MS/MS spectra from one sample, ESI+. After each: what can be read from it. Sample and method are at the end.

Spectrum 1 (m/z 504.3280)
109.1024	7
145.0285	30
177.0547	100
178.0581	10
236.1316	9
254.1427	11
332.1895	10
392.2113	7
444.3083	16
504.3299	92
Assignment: Ion formula probably C27H47NNaO6+. This scan alone may not settle the call. Observed at 5.7 min.
Annotated peaks: 109.1024 C8H13+ | 145.0285 C9H5O2+ | 177.0547 C10H9O3+ | 444.3083 C25H43NNaO4+ (loss of C2H4O2) | 504.3299 precursor

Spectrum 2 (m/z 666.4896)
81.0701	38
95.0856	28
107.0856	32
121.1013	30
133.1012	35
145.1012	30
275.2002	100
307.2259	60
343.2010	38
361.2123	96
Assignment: Low-mass fragments fit 145.1012 C11H13+, 133.1012 C10H13+, 121.1013 C9H13+, 107.0856 C8H11+, 95.0856 C7H11+, 81.0701 C6H9+. Observed at 5.7 min.

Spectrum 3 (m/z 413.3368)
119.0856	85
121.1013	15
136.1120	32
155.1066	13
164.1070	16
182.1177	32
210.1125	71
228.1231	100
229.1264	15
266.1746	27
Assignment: Ion formula probably C23H45N2O4+. Observed at 5.7 min.
Annotated peaks: 119.0856 C9H11+ | 121.1013 C9H13+ | 136.1120 C9H14N+ | 155.1066 C9H15O2+ | 164.1070 C10H14NO+ | 182.1177 C10H16NO2+ | 210.1125 C11H16NO3+ | 228.1231 C11H18NO4+ (loss of C12H27N)

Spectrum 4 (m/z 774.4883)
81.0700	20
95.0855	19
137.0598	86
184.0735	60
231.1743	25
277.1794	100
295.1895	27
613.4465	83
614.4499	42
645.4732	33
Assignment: Low-mass fragments fit 95.0855 C7H11+, 81.0700 C6H9+. Observed at 5.7 min.

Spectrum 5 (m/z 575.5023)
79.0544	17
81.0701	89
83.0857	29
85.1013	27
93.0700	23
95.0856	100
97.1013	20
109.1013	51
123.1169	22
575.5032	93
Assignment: Ion formula probably C37H67O4+. The call may need more than this one scan. Observed at 5.7 min.
Annotated peaks: 79.0544 C6H7+ | 81.0701 C6H9+ | 83.0857 C6H11+ | 85.1013 C6H13+ | 93.0700 C7H9+ | 95.0856 C7H11+ | 97.1013 C7H13+ | 109.1013 C8H13+ | 123.1169 C9H15+ | 575.5032 precursor

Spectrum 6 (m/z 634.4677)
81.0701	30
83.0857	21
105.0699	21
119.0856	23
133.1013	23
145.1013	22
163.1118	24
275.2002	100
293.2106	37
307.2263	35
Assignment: Ion formula probably C37H64NO7+. Observed at 5.7 min.
Annotated peaks: 81.0701 C6H9+ | 83.0857 C6H11+ | 105.0699 C8H9+ | 119.0856 C9H11+ | 133.1013 C10H13+ | 145.1013 C11H13+ | 163.1118 C11H15O+ | 275.2002 C18H27O2+ | 293.2106 C18H29O3+ | 307.2263 C19H31O3+

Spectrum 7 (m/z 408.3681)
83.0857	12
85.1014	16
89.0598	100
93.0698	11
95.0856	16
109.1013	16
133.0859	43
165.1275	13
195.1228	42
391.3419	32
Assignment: [M+NH4]+ of C22H46O5; a weak lead is 2-[2-[2-(2-tetradecoxyethoxy)ethoxy]ethoxy]ethanol, CCCCCCCCCCCCCCOCCOCCOCCOCCO or something close to it. Class: Organooxygen compounds. Observed at 5.7 min.
Chance of each structure for C22H46O5 [M+NH4]+: 2-[2-[2-(2-tetradecoxyethoxy)ethoxy]ethoxy]ethanol, CCCCCCCCCCCCCCOCCOCCOCCOCCO, p=0.65 | other, p=0.35
Annotated peaks: 83.0857 C6H11+ | 85.1014 C6H13+ | 93.0698 C7H9+ | 95.0856 C7H11+ | 109.1013 C8H13+ | 165.1275 C11H17O+ | 195.1228 C8H19O5+ | 391.3419 C22H47O5+ (loss of NH3)

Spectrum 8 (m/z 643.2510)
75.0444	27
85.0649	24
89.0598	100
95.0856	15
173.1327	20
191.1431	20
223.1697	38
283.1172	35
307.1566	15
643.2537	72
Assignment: Low-mass fragments fit 173.1327 C13H17+, 95.0856 C7H11+, 89.0598 C4H9O2+, 75.0444 C3H7O2+. Commonly read as 89.0598 (polyethylene glycol unit), though other structures fit. Observed at 5.8 min.

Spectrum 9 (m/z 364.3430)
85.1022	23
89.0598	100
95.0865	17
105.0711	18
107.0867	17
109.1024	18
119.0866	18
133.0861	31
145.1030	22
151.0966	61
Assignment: Ion formula probably C20H46NO4+. This scan alone may not settle the call. Observed at 5.8 min.
Chance of each structure for C20H42O4 [M+NH4]+: 2-[2-(2-tetradecoxyethoxy)ethoxy]ethanol, CCCCCCCCCCCCCCOCCOCCOCCO, p=0.28 | 2-[2-(2-tetradecan-2-yloxyethoxy)ethoxy]ethanol, CCCCCCCCCCCCC(C)OCCOCCOCCO, p=0.04 | other, p=0.68
Annotated peaks: 85.1022 C6H13+ | 95.0865 C7H11+ | 107.0867 C8H11+ | 109.1024 C8H13+ | 119.0866 C9H11+ | 151.0966 C6H15O4+

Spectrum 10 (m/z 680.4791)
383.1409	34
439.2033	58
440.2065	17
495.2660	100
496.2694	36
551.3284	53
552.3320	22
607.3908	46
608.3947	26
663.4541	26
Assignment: [M+NH4]+ of C42H63O4P, probably Tris(2,4-di-tert-butylphenyl)phosphate, CC(C)(C)c1ccc(OP(=O)(Oc2ccc(C(C)(C)C)cc2C(C)(C)C)Oc2ccc(C(C)(C)C)cc2C(C)(C)C)c(C(C)(C)C)c1. Class: Organic phosphoric acids and derivatives. Observed at 5.8 min.
Chance of each structure for C42H63O4P [M+NH4]+: Tris(2,4-di-tert-butylphenyl)phosphate, CC(C)(C)c1ccc(OP(=O)(Oc2ccc(C(C)(C)C)cc2C(C)(C)C)Oc2ccc(C(C)(C)C)cc2C(C)(C)C)c(C(C)(C)C)c1, p=0.82 | other, p=0.18
Annotated peaks: 383.1409 C22H24O4P+ | 439.2033 C26H32O4P+ | 495.2660 C30H40O4P+ (loss of C12H27N) | 551.3284 C34H48O4P+ (loss of C8H19N) | 607.3908 C38H56O4P+ (loss of C4H11N) | 663.4541 C42H64O4P+ (loss of NH3)

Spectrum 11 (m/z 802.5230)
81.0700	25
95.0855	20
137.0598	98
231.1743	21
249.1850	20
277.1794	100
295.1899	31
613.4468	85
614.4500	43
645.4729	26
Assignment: Low-mass fragments fit 95.0855 C7H11+, 81.0700 C6H9+. Observed at 5.8 min.

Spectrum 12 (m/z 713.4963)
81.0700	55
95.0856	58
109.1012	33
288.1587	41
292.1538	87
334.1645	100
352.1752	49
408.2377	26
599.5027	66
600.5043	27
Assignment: Low-mass fragments fit 109.1012 C8H13+, 95.0856 C7H11+, 81.0700 C6H9+. Observed at 5.8 min.

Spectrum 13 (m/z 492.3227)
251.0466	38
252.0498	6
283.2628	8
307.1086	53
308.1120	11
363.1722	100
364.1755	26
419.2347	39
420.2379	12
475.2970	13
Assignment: Tentatively bis(2,4-ditert-butylphenyl) hydrogen phosphate, CC(C)(C)c1ccc(OP(=O)(O)Oc2ccc(C(C)(C)C)cc2C(C)(C)C)c(C(C)(C)C)c1 (C28H43O4P, [M+NH4]+). Class: Organic phosphoric acids and derivatives. Observed at 5.8 min.
Chance of each structure for C28H43O4P [M+NH4]+: bis(2,4-ditert-butylphenyl) hydrogen phosphate, CC(C)(C)c1ccc(OP(=O)(O)Oc2ccc(C(C)(C)C)cc2C(C)(C)C)c(C(C)(C)C)c1, p=0.64 | bis(2,6-ditert-butylphenyl) hydrogen phosphate, CC(C)(C)c1cccc(C(C)(C)C)c1OP(=O)(O)Oc1c(C(C)(C)C)cccc1C(C)(C)C, p=0.04 | bis(3,5-ditert-butylphenyl) hydrogen phosphate, CC(C)(C)c1cc(OP(=O)(O)Oc2cc(C(C)(C)C)cc(C(C)(C)C)c2)cc(C(C)(C)C)c1, p=0.03 | other, p=0.29
Annotated peaks: 251.0466 C12H12O4P+ | 307.1086 C16H20O4P+ (loss of C12H27N) | 363.1722 C20H28O4P+ (loss of C8H19N) | 419.2347 C24H36O4P+ (loss of C4H11N) | 475.2970 C28H44O4P+ (loss of NH3)

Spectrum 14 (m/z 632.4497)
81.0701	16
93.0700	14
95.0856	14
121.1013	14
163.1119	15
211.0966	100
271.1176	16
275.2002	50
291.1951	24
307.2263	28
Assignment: Formula candidates: C37H62NO7+ (score 0.23, explains 96%). Low-mass fragments fit 121.1013 C9H13+, 95.0856 C7H11+, 93.0700 C7H9+, 81.0701 C6H9+. Observed at 5.8 min.

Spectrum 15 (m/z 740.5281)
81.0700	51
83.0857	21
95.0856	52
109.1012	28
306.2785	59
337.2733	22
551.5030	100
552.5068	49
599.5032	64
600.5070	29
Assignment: Ion C41H75NO8P+, likely [M+H]+ of C41H74NO8P; structure open. Class: Glycerophospholipids. This scan alone may not settle the call. Observed at 5.8 min.
Annotated peaks: 81.0700 C6H9+ | 83.0857 C6H11+ | 95.0856 C7H11+ | 109.1012 C8H13+ | 306.2785 C20H36NO+ | 337.2733 C21H37O3+ | 551.5030 C35H67O4+ (loss of C6H8NO4P) | 599.5032 C39H67O4+ (loss of C2H8NO4P)

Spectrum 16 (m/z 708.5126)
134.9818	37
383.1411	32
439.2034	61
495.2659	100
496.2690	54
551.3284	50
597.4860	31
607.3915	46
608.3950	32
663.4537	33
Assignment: Mass differences fit C2H7N to 663.4537. Observed at 5.8 min.

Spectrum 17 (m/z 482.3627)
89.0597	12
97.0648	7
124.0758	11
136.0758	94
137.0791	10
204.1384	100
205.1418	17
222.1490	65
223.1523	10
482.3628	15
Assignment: Ion formula probably C31H48NO3+. Another ion of the same compound would help confirm this. Observed at 5.8 min.
Annotated peaks: 97.0648 C6H9O+ | 124.0758 C7H10NO+ | 136.0758 C8H10NO+ | 204.1384 C13H18NO+ | 222.1490 C13H20NO2+ | 482.3628 precursor

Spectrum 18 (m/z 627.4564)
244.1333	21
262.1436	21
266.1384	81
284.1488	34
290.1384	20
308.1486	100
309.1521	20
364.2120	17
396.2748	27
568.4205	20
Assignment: Ion formula probably C34H63N2O8+. Observed at 5.8 min.
Annotated peaks: 244.1333 C15H18NO2+ | 262.1436 C15H20NO3+ | 266.1384 C14H20NO4+ | 284.1488 C14H22NO5+ | 290.1384 C16H20NO4+ | 308.1486 C16H22NO5+ | 396.2748 C22H38NO5+ | 568.4205 C32H58NO7+ (loss of C2H5NO)

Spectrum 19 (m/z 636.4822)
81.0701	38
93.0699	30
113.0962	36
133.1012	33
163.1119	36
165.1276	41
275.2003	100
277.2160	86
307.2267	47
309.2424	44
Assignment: Ion formula probably C37H66NO7+. Observed at 5.8 min.
Annotated peaks: 81.0701 C6H9+ | 93.0699 C7H9+ | 113.0962 C7H13O+ | 133.1012 C10H13+ | 163.1119 C11H15O+ | 165.1276 C11H17O+ | 275.2003 C18H27O2+ | 277.2160 C18H29O2+ | 307.2267 C19H31O3+ | 309.2424 C19H33O3+

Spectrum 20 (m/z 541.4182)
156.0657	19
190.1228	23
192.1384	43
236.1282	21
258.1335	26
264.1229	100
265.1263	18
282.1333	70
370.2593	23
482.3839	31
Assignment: Unknown. Observed at 5.8 min.

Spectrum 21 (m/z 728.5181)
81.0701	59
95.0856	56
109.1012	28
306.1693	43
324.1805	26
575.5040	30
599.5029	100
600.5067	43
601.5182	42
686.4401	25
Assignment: Ion formula probably C40H75NO8P+. This scan alone may not settle the call. Observed at 5.9 min.
Chance of each structure for C40H71O8P [M+NH4]+: CCCCCC=CCC=CCCCCCCCC(=O)OCC(COP(=O)(O)OC)OC(=O)CCCCCCCC=CCC=CCCCCC, p=0.08 | other, p=0.92
Annotated peaks: 81.0701 C6H9+ | 95.0856 C7H11+ | 109.1012 C8H13+ | 306.1693 C17H24NO4+ | 324.1805 C17H26NO5+ | 575.5040 C37H67O4+ (loss of C3H8NO4P) | 599.5029 C39H67O4+ (loss of CH8NO4P) | 601.5182 C39H69O4+ (loss of CH6NO4P)

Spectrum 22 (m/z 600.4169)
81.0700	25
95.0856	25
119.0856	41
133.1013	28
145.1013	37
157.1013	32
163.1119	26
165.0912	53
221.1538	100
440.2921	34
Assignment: Ion formula probably C40H55O4+. The selected precursor is its M+1 isotope peak. Observed at 5.9 min.

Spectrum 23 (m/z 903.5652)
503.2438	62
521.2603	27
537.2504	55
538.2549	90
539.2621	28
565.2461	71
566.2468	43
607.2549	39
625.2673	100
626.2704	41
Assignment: Ion formula probably C55H75N4O7+. This scan alone may not settle the call. Observed at 5.9 min.
Chance of each structure for C55H74N4O7 [M+H]+: C=Cc1c(C)c2cc3nc(c4c5nc(cc6[nH]c(cc1[nH]2)c(C)c6CC)C(C)=C5C(=O)OC4(O)C(=O)OC)C(CCC(=O)OCC=C(C)CCCC(C)CCCC(C)CCCC(C)C)C3C, p=0.10 | other, p=0.90
Annotated peaks: 537.2504 C32H33N4O4+ | 538.2549 C29H36N3O7+ | 565.2461 C33H33N4O5+ | 607.2549 C35H35N4O6+ | 625.2673 C35H37N4O7+

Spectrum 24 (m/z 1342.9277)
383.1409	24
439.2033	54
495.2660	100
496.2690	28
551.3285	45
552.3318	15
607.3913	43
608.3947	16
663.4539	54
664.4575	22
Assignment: Ion formula probably C84H130NO8P2+. Another ion of the same compound would help confirm this. Observed at 5.9 min.

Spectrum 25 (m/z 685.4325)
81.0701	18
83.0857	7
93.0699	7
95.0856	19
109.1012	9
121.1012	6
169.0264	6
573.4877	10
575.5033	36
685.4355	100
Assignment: Ion formula probably C42H63NaO4P+. Class: Organic phosphoric acids and derivatives. Another ion of the same compound would help confirm this. Observed at 5.9 min.
Annotated peaks: 81.0701 C6H9+ | 83.0857 C6H11+ | 93.0699 C7H9+ | 95.0856 C7H11+ | 109.1012 C8H13+ | 121.1012 C9H13+ | 685.4355 precursor

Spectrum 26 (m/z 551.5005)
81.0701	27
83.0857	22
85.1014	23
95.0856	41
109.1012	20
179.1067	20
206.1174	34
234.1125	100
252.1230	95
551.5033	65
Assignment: Composition C35H67O4+; not identified further. This scan alone may not settle the call. Observed at 5.9 min.

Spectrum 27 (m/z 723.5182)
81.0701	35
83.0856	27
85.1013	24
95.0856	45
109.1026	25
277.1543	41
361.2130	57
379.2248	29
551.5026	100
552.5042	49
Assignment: Ion C38H76O10P+, likely [M+H]+ of C38H75O10P; structure open. Class: Glycerophospholipids. Observed at 5.9 min.
Annotated peaks: 81.0701 C6H9+ | 83.0856 C6H11+ | 85.1013 C6H13+ | 95.0856 C7H11+ | 361.2130 C18H34O5P+ | 551.5026 C35H67O4+ (loss of C3H9O6P)

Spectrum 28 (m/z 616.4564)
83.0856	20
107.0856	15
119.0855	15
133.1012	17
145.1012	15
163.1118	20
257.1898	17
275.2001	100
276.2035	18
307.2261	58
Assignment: Formula candidates: C37H62NO6+ (score 0.54, explains 91%). If C37H62NO6+: main product ions: 307.2261 C19H31O3+, 275.2001 C18H27O2+, 257.1898 C18H25O+, 163.1118 C11H15O+, 145.1012 C11H13+, 133.1012 C10H13+, 119.0855 C9H11+, 107.0856 C8H11+, 83.0856 C6H11+. Observed at 5.9 min.

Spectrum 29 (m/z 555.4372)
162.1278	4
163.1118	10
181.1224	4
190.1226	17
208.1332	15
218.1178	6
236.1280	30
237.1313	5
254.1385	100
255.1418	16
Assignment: Ion formula probably C31H59N2O6+. Observed at 5.9 min.
Annotated peaks: 163.1118 C11H15O+ | 181.1224 C11H17O2+ | 190.1226 C12H16NO+ | 208.1332 C12H18NO2+ | 218.1178 C13H16NO2+ | 236.1280 C13H18NO3+ | 254.1385 C13H20NO4+

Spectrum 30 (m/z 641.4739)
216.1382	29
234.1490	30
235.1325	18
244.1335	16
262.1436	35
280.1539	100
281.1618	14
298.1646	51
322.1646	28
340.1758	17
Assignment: Ion formula probably C35H65N2O8+. Observed at 5.9 min.
Annotated peaks: 216.1382 C14H18NO+ | 234.1490 C14H20NO2+ | 235.1325 C14H19O3+ | 244.1335 C15H18NO2+ | 262.1436 C15H20NO3+ | 280.1539 C15H22NO4+ | 281.1618 C15H23NO4+• | 298.1646 C15H24NO5+ | 322.1646 C17H24NO5+ | 340.1758 C17H26NO6+

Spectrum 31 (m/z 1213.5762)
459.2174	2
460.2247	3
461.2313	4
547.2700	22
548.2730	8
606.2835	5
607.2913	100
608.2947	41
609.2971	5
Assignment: Ion formula probably C72H77N8O10+. Some main peaks are unassigned, so the spectrum may be mixed. Observed at 5.9 min.

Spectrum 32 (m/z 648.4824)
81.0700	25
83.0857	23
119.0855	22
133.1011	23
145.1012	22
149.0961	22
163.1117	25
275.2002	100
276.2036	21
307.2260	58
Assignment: Ion formula probably C36H67NNaO7+. Another ion of the same compound would help confirm this. Observed at 5.9 min.
Annotated peaks: 81.0700 C6H9+ | 83.0857 C6H11+ | 119.0855 C9H11+ | 133.1011 C10H13+ | 145.1012 C11H13+ | 149.0961 C10H13O+ | 163.1117 C11H15O+

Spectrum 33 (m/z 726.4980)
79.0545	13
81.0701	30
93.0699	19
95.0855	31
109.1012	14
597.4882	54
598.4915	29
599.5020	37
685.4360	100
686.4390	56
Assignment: Low-mass fragments fit 109.1012 C8H13+, 95.0855 C7H11+, 93.0699 C7H9+, 81.0701 C6H9+, 79.0545 C6H7+. Observed at 5.9 min.

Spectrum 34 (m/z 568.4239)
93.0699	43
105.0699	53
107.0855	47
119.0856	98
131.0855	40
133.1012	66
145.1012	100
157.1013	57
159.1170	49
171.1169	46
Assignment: Formula candidates: C32H58NO7+ (score 0.18, explains 100%). Low-mass fragments fit 171.1169 C13H15+, 159.1170 C12H15+, 157.1013 C12H13+, 145.1012 C11H13+, 133.1012 C10H13+, 131.0855 C10H11+, 119.0856 C9H11+, 107.0855 C8H11+, 105.0699 C8H9+, 93.0699 C7H9+. Observed at 5.9 min.

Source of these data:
Organism: Zea mays
Mass spectrometer: Q-Exactive
Preparation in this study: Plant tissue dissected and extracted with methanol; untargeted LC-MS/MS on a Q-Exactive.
Material: corn plant tissue
Extract: methanol
Treatment: untreated control
Dataset: Corn-Bacillus Interaction V
